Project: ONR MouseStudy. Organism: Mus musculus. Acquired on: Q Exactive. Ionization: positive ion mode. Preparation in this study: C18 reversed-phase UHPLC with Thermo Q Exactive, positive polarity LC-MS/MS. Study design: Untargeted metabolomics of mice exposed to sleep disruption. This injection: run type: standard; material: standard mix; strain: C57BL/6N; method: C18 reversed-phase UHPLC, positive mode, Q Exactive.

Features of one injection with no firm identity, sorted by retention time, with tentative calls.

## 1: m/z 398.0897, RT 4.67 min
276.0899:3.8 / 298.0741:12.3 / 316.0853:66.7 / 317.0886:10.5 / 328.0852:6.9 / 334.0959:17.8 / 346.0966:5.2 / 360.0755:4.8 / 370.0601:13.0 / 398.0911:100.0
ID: Formula candidates: C17H20NO8S+ (score 0.60, explains 90%). Under C17H20NO8S+: peaks explained: 370.0601 C15H16NO8S+, 360.0755 C14H18NO8S+, 328.0852 C14H18NO6S+, 316.0853 C13H18NO6S+, 298.0741 C13H16NO5S+. Neutral losses: C2H4 to 370.0601.

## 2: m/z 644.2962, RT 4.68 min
268.0965:100.0 [C16H14NO3+] / 269.0997:15.1 / 286.1068:15.1 [C16H16NO4+] / 287.1100:2.1 / 314.1379:22.1 [C18H20NO4+] / 315.1412:4.2
ID: [2M+NH4]+ of C18H19NO4, probably Coumarin 314, CCOC(=O)c1cc2cc3c4c(c2oc1=O)CCCN4CCC3. Class: Coumarins and derivatives. Another ion of the same compound would help confirm this. Estimated probability 0.84.

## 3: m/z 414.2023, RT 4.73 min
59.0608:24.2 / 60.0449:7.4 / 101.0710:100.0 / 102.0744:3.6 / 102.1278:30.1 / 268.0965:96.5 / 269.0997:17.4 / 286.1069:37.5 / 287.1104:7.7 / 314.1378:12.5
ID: Formula candidates: C22H28N3O5+ (score 0.64, explains 84%). If right, neutral C22H27N3O5, [M+H]+. Under C22H28N3O5+: assigned ions: 314.1378 C18H20NO4+, 286.1069 C16H16NO4+, 268.0965 C16H14NO3+, 102.1278 C6H16N+, 101.0710 C4H9N2O+, 60.0449 C2H6NO+, 59.0608 C2H7N2+.

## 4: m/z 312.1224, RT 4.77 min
182.0962:1.4 / 210.0912:6.2 [C14H12NO+ (C4H6O3 lost)] / 238.0872:2.0 / 266.0811:100.0 [C16H12NO3+ (C2H6O lost)] / 267.0844:20.4 / 268.0969:1.4 / 284.0915:85.0 [C16H14NO4+ (C2H4 lost)] / 285.0948:14.8 / 298.1072:5.7 [C17H16NO4+ (CH2 lost)] / 312.1206:2.5 [C18H18NO4+ precursor]
ID: C18H18NO4+; most likely C18H17NO4 as [M+H]+. No structure assigned. This scan alone may not settle the call. Estimated probability 0.90.

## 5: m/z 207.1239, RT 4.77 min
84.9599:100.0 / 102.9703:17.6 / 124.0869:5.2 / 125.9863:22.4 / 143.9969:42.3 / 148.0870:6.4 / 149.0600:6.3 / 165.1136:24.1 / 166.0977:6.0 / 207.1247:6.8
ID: Ion formula C10H15N4O+; adduct and structure open. Another ion of the same compound would help confirm this. Much of the strong signal is not assigned to this ion.

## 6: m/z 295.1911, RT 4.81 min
57.0705:43.8 [C4H9+] / 85.0286:100.0 [C4H5O2+] / 90.9769:49.1 / 101.0232:48.4 [C4H5O3+ (C13H22O lost)] / 158.9640:21.6 / 175.1118:26.5 [C12H15O+ (C5H12O3 lost)] / 193.1226:27.5 [C12H17O2+ (C5H10O2 lost)] / 221.1173:87.7 [C13H17O3+ (C4H10O lost)] / 222.1218:10.9 / 239.1283:10.6 [C13H19O4+ (C4H8 lost)]
ID: C17H27O4+; most likely C17H26O4 as [M+H]+. No structure assigned. Estimated probability 0.85.

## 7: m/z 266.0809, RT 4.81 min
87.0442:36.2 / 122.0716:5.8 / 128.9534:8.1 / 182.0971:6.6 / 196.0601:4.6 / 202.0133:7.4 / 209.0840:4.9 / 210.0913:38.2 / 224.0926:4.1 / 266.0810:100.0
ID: Best ion formula, uncertain: C16H12NO3+.

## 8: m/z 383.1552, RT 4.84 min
59.0497:32.4 [C3H7O+] / 80.9482:13.9 / 124.0872:67.4 [C6H10N3+] / 181.0890:30.4 / 196.1123:76.3 / 197.1205:71.6 [C14H15N+•] / 198.1276:45.3 [C14H16N+ (C6H7N3O2S lost)] / 204.0441:70.1 / 212.1074:26.3 [C14H14NO+ (C6H9N3OS lost)] / 383.1539:100.0 [C20H23N4O2S+ precursor]
ID: C20H23N4O2S+; most likely C20H22N4O2S as [M+H]+. No structure assigned. Estimated probability 0.72.

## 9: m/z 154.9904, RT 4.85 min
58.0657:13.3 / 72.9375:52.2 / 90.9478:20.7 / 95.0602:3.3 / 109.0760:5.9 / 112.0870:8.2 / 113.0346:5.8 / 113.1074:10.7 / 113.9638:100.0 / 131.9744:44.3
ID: Reads as inorganic or metal-containing ion. Estimated probability 0.80.

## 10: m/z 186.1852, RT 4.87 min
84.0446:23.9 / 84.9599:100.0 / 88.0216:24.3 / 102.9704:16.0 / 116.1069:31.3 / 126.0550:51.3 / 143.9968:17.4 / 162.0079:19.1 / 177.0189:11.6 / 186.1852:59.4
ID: C11H24NO+; most likely C11H23NO as [M+H]+. No structure assigned. Much of the strong signal is not assigned to this ion.

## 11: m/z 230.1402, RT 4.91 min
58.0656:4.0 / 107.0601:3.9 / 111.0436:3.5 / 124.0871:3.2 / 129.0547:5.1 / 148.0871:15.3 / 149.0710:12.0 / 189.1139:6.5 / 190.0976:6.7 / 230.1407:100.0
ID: Best ion formula, uncertain: C12H16N5+.

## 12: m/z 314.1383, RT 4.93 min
212.1078:1.3 / 268.0969:100.0 [C16H14NO3+ (C2H6O lost)] / 269.1001:19.5 / 286.1072:39.8 [C16H16NO4+ (C2H4 lost)] / 287.1104:7.9 / 314.1379:1.5 [C18H20NO4+ precursor]
ID: [M+H]+ of C18H19NO4, probably Coumarin 314, CCOC(=O)c1cc2cc3c4c(c2oc1=O)CCCN4CCC3. Class: Coumarins and derivatives. Estimated probability 0.88.
Structure candidates for C18H19NO4 [M+H]+, most likely first: 88% Coumarin 314, CCOC(=O)c1cc2cc3c4c(c2oc1=O)CCCN4CCC3 | 12% other

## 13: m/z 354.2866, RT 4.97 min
57.0705:3.3 / 59.0497:19.9 [C3H7O+] / 80.9479:5.4 / 82.9451:4.0 / 87.0441:3.5 / 90.9767:14.3 / 101.0961:3.0 / 103.0755:100.0 [C5H11O2+] / 230.1382:6.4 / 308.8994:3.4
ID: C17H40NO6+; most likely C17H36O6 as [M+NH4]+. No structure assigned. Class: Organooxygen compounds. Estimated probability 0.85.
Structure candidates for C17H36O6 [M+NH4]+, most likely first: 15% CCCCCCOCCOCCOCCOCCOCCOC | 85% other

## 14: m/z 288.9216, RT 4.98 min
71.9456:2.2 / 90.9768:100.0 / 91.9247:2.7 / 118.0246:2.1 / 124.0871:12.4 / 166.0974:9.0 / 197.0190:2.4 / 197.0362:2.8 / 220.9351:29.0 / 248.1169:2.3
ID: Reads as inorganic or metal-containing ion. Estimated probability 0.80.

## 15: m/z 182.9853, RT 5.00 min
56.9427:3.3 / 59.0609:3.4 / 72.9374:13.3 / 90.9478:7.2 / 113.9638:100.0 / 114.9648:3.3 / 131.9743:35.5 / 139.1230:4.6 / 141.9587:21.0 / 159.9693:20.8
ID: Reads as inorganic or metal-containing ion. Estimated probability 0.80.

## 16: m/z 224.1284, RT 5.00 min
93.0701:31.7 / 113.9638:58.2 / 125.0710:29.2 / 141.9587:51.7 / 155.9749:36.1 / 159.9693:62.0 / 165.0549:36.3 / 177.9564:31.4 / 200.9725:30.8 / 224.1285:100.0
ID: Ion formula C12H18NO3+; adduct and structure open. This scan alone may not settle the call. Much of the strong signal is not assigned to this ion.

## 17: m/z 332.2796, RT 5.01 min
57.0704:18.1 [C4H9+] / 67.0547:21.0 [C5H7+] / 81.0701:20.2 [C6H9+] / 85.1015:11.9 [C6H13+] / 95.0856:17.1 [C7H11+] / 109.1012:15.3 [C8H13+] / 113.0963:17.6 [C7H13O+] / 149.0600:100.0 / 150.0629:13.9 / 279.2317:24.7 [C18H31O2+ (2 H2O + NH3 lost)]
ID: C18H38NO4+; most likely C18H34O4 as [M+NH4]+. No structure assigned. Estimated probability 0.94.

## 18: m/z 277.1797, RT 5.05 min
57.0704:57.7 [C4H9+] / 91.0543:21.7 [C7H7+ (C10H18O3 lost)] / 105.0700:14.5 [C8H9+ (C9H16O3 lost)] / 117.0699:11.6 [C9H9+ (C8H16O3 lost)] / 147.0442:68.6 [C9H7O2+ (C8H18O lost)] / 165.0549:100.0 [C9H9O3+ (C8H16 lost)] / 166.0581:13.1 / 203.1066:17.9 [C13H15O2+ (C4H10O lost)] / 221.1175:43.1 [C13H17O3+ (C4H8 lost)] / 233.1328:20.4
ID: [M+H]+ of C17H24O3; best candidate, uncertain: 3,5-Di-tert-butyl-4-hydroxycinnamic acid, (E)-, CC(C)(C)c1cc(C=CC(=O)O)cc(C(C)(C)C)c1O. Estimated probability 0.70.
Structure candidates for C17H24O3 [M+H]+, most likely first: 70% 3,5-Di-tert-butyl-4-hydroxycinnamic acid, (E)-, CC(C)(C)c1cc(C=CC(=O)O)cc(C(C)(C)C)c1O | 4% 6,8-ditert-butyl-2-hydroxy-2,3-dihydrochromen-4-one, CC(C)(C)c1cc2c(c(C(C)(C)C)c1)OC(O)CC2=O | 26% other

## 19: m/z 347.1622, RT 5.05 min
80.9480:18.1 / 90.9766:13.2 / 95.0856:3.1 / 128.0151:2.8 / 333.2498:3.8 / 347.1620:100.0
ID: Best ion formula, uncertain: C18H28KO4+. Another ion of the same compound would help confirm this.

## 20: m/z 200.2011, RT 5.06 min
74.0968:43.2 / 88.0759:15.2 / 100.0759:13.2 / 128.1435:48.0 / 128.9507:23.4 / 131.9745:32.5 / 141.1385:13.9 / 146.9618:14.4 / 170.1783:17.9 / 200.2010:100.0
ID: C12H26NO+; most likely C12H25NO as [M+H]+. No structure assigned.

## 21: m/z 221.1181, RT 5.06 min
57.0705:68.2 [C4H9+ (C9H8O3 lost)] / 58.0657:41.1 / 90.9768:74.7 / 91.0543:16.4 [C7H7+ (C6H10O3 lost)] / 119.0494:47.7 [C8H7O+ (C5H10O2 lost)] / 147.0442:100.0 [C9H7O2+ (C4H10O lost)] / 163.0392:18.0 [C9H7O3+ (C4H10 lost)] / 165.0549:51.4 [C9H9O3+ (C4H8 lost)] / 178.1231:35.3 / 203.1068:17.9 [C13H15O2+ (H2O lost)]
ID: C13H17O3+; most likely C13H16O3 as [M+H]+. No structure assigned. Estimated probability 0.89.
Structure candidates for C13H16O3 [M+H]+, most likely first: 9% 3-(4-butoxyphenyl)prop-2-enoic acid, CCCCOc1ccc(C=CC(=O)O)cc1 | 7% 3-[4-(2-methylpropoxy)phenyl]prop-2-enoic acid, CC(C)COc1ccc(C=CC(=O)O)cc1 | 3% 3-(3-tert-butyl-4-hydroxyphenyl)prop-2-enoic acid, CC(C)(C)c1cc(C=CC(=O)O)ccc1O | 81% other

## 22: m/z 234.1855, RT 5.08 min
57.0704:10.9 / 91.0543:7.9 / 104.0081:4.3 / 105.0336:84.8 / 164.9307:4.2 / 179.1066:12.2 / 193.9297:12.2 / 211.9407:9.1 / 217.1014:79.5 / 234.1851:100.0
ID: Best ion formula, uncertain: C15H24NO+.

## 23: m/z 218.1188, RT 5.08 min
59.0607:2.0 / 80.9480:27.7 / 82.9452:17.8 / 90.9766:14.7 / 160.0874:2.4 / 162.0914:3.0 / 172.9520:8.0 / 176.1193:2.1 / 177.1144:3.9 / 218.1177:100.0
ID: Low-mass fragments fit 59.0607 C2H7N2+.

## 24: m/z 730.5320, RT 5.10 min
57.0341:12.3 [C3H5O+] / 59.0497:100.0 [C3H7O+] / 64.9779:3.6 / 97.0651:11.0 [C6H9O+] / 115.0756:29.5 [C6H11O2+] / 117.0910:30.4 [C6H13O2+] / 175.1335:10.4 [C9H19O3+] / 233.1756:3.4 / 434.4569:3.3 / 504.9924:3.7
ID: Best ion formula, uncertain: C36H76NO13+. Estimated probability 0.67.
Structure candidates for C36H72O13 [M+NH4]+, most likely first: 12% CC(O)COC(C)COC(C)COC(C)COC(C)COC(C)COC(C)COC(C)COC(C)COC(C)COC(C)COCC1CO1 (in silico) | 88% other

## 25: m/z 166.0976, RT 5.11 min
83.0606:5.7 [C4H7N2+ (C4H5NO lost)] / 84.9599:52.1 / 102.9704:10.1 / 120.9810:3.1 / 124.0870:100.0 [C6H10N3+ (C2H2O lost)] / 125.0710:8.5 [C6H9N2O+ (C2H3N lost)] / 125.0822:6.2 / 125.0905:6.1 / 148.0869:5.5 [C8H10N3+ (H2O lost)] / 166.0976:32.4 [C8H12N3O+ precursor]
ID: C8H12N3O+; most likely C8H11N3O as [M+H]+. No structure assigned. Estimated probability 0.87.
Structure candidates for C8H11N3O [M+H]+, most likely first: 8% N-(2,4-diaminophenyl)acetamide, CC(=O)Nc1ccc(N)cc1N | 5% CC(=O)Nc1cnc(C)nc1C (in silico) | 3% N-(2,5-dimethylpyrimidin-4-yl)acetamide, CC(=O)Nc1nc(C)ncc1C (in silico) | 84% other

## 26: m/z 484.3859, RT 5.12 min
57.0704:30.8 [C4H9+] / 64.9777:9.6 / 71.0859:45.4 [C5H11+] / 83.0859:9.0 [C6H11+] / 85.1013:36.1 [C6H13+] / 89.0598:100.0 [C4H9O2+] / 133.0856:57.0 [C6H13O3+] / 177.1123:11.6 [C8H17O4+] / 280.8263:8.4 / 313.2735:14.8
ID: [M+NH4]+ of C24H50O8; a weak lead is CCCCCCCCCCOCCOCCOCCOCCOCCOCCOCCO or something close to it. Estimated probability 0.68.
Structure candidates for C24H50O8 [M+NH4]+, most likely first: 68% CCCCCCCCCCOCCOCCOCCOCCOCCOCCOCCO | 32% other

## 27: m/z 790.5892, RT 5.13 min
57.0341:6.8 [C3H5O+] / 59.0497:100.0 [C3H7O+] / 60.0530:2.9 / 99.0806:2.5 / 115.0755:4.8 [C6H11O2+] / 117.0911:36.2 [C6H13O2+] / 118.0945:1.7 / 175.1331:11.9 [C9H19O3+] / 233.1752:4.2 [C12H25O4+] / 447.3476:1.9
ID: [M+NH4]+ of C39H80O14, probably CC(O)COC(C)COC(C)COC(C)COC(C)COC(C)COC(C)COC(C)COC(C)COC(C)COC(C)COC(C)COC(C)CO. Class: Organooxygen compounds. Estimated probability 0.77.
Structure candidates for C39H80O14 [M+NH4]+, most likely first: 77% CC(O)COC(C)COC(C)COC(C)COC(C)COC(C)COC(C)COC(C)COC(C)COC(C)COC(C)COC(C)COC(C)CO | 23% other

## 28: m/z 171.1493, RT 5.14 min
72.0447:15.4 [C3H6NO+ (C6H13N lost)] / 83.0857:4.3 [C6H11+ (C3H8N2O lost)] / 88.9526:3.6 / 89.0711:24.5 [C3H9N2O+ (C6H10 lost)] / 100.1122:50.9 [C6H14N+ (C3H5NO lost)] / 101.1157:3.9 / 130.0612:100.0 / 142.1466:11.6 / 148.9775:3.8 / 171.1494:31.6 [C9H19N2O+ precursor]
ID: C9H19N2O+; most likely C9H18N2O as [M+H]+. No structure assigned. Estimated probability 0.83.
Structure candidates for C9H18N2O [M+H]+, most likely first: 25% 2-amino-N-cyclohexylpropanamide, CC(N)C(=O)NC1CCCCC1 | 12% 1-Cyclohexyl-3-ethylurea, CCNC(=O)NC1CCCCC1 | 63% other

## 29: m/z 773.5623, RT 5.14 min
57.0341:3.4 / 59.0497:100.0 [C3H7O+] / 64.9779:4.6 / 99.0804:2.7 / 115.0757:2.9 / 117.0910:30.5 [C6H13O2+] / 175.1329:10.8 [C9H19O3+] / 222.2297:2.5 / 293.2659:2.5 / 572.4926:3.1
ID: [M+H]+ of C39H80O14, probably CC(O)COC(C)COC(C)COC(C)COC(C)COC(C)COC(C)COC(C)COC(C)COC(C)COC(C)COC(C)COC(C)CO. Estimated probability 0.76.
Structure candidates for C39H80O14 [M+H]+, most likely first: 76% CC(O)COC(C)COC(C)COC(C)COC(C)COC(C)COC(C)COC(C)COC(C)COC(C)COC(C)COC(C)COC(C)CO | 24% other

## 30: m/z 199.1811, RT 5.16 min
74.0968:100.0 [C4H12N+ (C7H11NO lost)] / 100.0757:26.4 [C5H10NO+ (C6H13N lost)] / 115.9639:15.7 / 117.9596:14.4 / 128.9509:37.5 / 141.1395:29.9 [C8H17N2+ (C3H6O lost)] / 146.9618:30.5 / 153.9563:13.0 / 170.1781:39.2 / 199.1806:37.8 [C11H23N2O+ precursor]
ID: C11H23N2O+; most likely C11H22N2O as [M+H]+. No structure assigned. Estimated probability 0.77.
Structure candidates for C11H22N2O [M+H]+, most likely first: 21% 3-cyclohexyl-1,1-diethylurea, CCN(CC)C(=O)NC1CCCCC1 | 79% other
